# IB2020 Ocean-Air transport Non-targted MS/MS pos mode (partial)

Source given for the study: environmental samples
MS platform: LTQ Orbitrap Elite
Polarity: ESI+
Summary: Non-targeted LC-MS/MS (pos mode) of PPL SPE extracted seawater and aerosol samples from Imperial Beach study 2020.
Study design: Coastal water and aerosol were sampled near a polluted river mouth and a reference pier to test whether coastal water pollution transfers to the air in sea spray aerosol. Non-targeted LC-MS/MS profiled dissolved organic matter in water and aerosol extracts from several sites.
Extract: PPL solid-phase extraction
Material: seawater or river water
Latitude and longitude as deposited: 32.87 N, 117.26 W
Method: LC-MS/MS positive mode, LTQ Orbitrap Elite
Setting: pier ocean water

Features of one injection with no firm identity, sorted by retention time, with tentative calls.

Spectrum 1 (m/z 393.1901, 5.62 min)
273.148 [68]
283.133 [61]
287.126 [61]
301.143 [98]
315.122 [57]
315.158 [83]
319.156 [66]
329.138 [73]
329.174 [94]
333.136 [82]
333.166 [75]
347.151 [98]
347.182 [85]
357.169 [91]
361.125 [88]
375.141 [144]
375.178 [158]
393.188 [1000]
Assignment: C21H29O7+; most likely C21H28O7 as [M+H]+. No structure assigned. Estimated probability 0.81.
Peak formulas, by exact mass: m/z 273.148 C17H21O3+; m/z 287.126 C17H19O4+; m/z 301.143 C18H21O4+; m/z 315.122 C18H19O5+; m/z 315.158 C19H23O4+; m/z 329.138 C19H21O5+; m/z 329.174 C20H25O4+; m/z 357.169 C21H25O5+; m/z 375.178 C21H27O6+; m/z 393.188 precursor

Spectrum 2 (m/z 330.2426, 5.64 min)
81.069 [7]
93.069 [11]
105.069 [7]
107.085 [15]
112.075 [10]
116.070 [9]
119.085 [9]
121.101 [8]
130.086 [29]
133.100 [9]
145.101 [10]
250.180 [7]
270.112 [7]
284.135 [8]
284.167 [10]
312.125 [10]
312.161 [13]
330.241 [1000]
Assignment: Tentative composition C21H32NO2+. Estimated probability 0.59.
Peak formulas, by exact mass: m/z 81.069 C6H9+; m/z 93.069 C7H9+; m/z 105.069 C8H9+; m/z 107.085 C8H11+; m/z 112.075 C6H10NO+; m/z 116.070 C5H10NO2+; m/z 119.085 C9H11+; m/z 121.101 C9H13+; m/z 130.086 C6H12NO2+; m/z 133.100 C10H13+; m/z 145.101 C11H13+; m/z 250.180 C15H24NO2+; m/z 330.241 precursor

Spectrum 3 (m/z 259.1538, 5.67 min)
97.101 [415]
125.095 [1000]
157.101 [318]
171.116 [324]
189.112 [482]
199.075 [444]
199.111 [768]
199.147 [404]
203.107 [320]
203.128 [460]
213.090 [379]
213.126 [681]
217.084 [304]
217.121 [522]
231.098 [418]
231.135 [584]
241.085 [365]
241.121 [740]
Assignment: The ion is C13H23O5+. A better scan would help confirm this.

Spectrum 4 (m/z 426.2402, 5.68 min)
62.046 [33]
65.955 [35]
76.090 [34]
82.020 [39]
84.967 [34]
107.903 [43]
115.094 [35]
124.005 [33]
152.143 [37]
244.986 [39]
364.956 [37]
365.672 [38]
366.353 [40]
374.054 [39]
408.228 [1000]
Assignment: Likely CC(=CCC1CCCC2(CCCC2C(C)C=CC(O)C=C(Cl)CCO)N1)C(=O)O (C23H36ClNO4, [M+H]+). Estimated probability 0.70.
Peak formulas, by exact mass: m/z 408.228 C23H35ClNO3+
Structure candidates for C23H36ClNO4 [M+H]+, most likely first: 0.70 CC(=CCC1CCCC2(CCCC2C(C)C=CC(O)C=C(Cl)CCO)N1)C(=O)O; 0.30 none of these

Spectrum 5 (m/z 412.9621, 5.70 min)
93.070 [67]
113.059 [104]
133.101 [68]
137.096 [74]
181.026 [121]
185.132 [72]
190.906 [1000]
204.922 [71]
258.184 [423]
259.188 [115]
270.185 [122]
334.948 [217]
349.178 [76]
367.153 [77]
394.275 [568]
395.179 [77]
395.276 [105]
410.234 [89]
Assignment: Reads as inorganic or metal-containing ion. A better scan would help confirm this. Estimated probability 0.78.

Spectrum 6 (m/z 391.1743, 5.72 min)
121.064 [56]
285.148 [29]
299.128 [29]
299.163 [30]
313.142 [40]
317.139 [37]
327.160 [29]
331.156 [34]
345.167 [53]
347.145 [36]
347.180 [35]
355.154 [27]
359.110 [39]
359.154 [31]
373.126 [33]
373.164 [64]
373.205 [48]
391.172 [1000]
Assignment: Losses from the precursor: CH2O2 to 345.167. Low-mass fragments fit 121.064 C8H9O+.

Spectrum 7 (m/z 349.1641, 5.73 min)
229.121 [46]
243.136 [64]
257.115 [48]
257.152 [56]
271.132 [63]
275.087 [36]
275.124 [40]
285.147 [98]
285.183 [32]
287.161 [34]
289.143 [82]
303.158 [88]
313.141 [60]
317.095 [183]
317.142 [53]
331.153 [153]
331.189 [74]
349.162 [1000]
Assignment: C19H25O6+; most likely C19H24O6 as [M+H]+. No structure assigned. Estimated probability 0.93.
Peak formulas, by exact mass: m/z 229.121 C15H17O2+; m/z 257.152 C17H21O2+; m/z 271.132 C17H19O3+; m/z 285.147 C18H21O3+; m/z 289.143 C17H21O4+; m/z 303.158 C18H23O4+; m/z 313.141 C19H21O4+; m/z 331.153 C19H23O5+; m/z 349.162 precursor

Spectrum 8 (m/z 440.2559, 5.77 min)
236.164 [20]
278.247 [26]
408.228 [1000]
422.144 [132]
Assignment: Tentative formulas, best first: C23H39NO5P+ (score 0.62, explains 66%). Top candidate: [M+H]+ of C23H38NO5P. Losses from the precursor: CH4O to 408.228.
